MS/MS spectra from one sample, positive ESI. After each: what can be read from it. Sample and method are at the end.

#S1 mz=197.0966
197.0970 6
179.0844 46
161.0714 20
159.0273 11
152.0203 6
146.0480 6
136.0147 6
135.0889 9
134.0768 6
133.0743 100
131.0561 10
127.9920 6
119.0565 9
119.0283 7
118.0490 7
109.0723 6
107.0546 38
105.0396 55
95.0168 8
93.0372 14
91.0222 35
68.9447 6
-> Precursor loses H2O to 179.0844. Formula: undetermined. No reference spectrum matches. tR 0.6 min.

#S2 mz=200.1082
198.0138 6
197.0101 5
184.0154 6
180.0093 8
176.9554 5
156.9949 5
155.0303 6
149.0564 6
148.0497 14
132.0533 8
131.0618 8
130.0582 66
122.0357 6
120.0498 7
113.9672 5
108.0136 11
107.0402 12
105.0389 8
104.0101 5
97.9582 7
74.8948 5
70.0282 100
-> Tentative composition C13H14NO+. Much of the strong signal is not assigned to this ion. tR 0.7 min.

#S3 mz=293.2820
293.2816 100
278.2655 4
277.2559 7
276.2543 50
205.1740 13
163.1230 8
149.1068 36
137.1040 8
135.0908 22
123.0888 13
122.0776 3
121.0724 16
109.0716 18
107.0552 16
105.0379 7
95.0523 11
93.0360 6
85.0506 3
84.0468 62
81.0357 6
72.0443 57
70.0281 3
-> Precursor loses NH3 to 276.2543. By mass alone: 72.0443 C3H6NO+, 70.0281 C3H4NO+. Formula: undetermined. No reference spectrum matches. tR 1.0 min.

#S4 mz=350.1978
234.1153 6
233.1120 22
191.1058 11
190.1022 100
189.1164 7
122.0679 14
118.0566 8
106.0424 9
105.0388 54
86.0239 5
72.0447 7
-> By mass alone: 86.0239 C3H4NO2+, 72.0447 C3H6NO+. Formula: undetermined. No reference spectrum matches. tR 1.1 min.

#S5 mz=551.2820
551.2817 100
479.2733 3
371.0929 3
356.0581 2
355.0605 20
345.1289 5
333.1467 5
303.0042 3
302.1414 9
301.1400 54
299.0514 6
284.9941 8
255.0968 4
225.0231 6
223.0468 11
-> Tentative formulas, best first: C28H43N2O7S+ (score 0.10, explains 91%). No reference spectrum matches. tR 1.1 min.

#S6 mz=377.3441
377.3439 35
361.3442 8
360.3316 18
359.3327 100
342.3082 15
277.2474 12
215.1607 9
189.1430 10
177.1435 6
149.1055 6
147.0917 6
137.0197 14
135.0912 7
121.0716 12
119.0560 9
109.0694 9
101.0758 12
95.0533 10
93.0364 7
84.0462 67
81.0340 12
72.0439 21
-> By mass alone: 135.0912 C8H11N2+, 72.0439 C3H6NO+. Formula: undetermined. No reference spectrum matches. tR 1.9 min.

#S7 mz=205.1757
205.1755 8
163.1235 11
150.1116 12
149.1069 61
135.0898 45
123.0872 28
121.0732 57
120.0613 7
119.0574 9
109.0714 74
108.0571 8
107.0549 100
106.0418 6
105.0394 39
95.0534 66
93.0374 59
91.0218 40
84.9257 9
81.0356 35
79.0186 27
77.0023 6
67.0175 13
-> Formula: undetermined. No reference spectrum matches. tR 2.3 min.

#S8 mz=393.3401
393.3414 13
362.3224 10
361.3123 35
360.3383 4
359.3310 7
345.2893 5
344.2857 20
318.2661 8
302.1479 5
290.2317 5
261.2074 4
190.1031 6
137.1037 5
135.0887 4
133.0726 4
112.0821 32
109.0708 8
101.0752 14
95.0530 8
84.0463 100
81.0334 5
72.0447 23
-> Precursor loses CH4O to 361.3123. By mass alone: 72.0447 C3H6NO+. Formula: undetermined. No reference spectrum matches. tR 2.4 min.

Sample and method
Source: Rivulariaceae (cyanobacteria)
Mass spectrometer: maXis
This injection: method: C18 reversed phase LC-MS/MS, maXis Q-TOF, ESI
Dataset: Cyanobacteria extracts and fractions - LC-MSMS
Tags: Rivulariaceae, Cyanobacteria
